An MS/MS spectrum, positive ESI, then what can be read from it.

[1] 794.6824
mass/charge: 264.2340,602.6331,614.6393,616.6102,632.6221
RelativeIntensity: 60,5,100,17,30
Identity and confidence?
Ion formula C48H92NO7+; adduct and structure open. A better scan would help confirm this. RT = 24.2 min

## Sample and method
Species: Homo sapiens
Acquired on: LTQ Velos ETD
Run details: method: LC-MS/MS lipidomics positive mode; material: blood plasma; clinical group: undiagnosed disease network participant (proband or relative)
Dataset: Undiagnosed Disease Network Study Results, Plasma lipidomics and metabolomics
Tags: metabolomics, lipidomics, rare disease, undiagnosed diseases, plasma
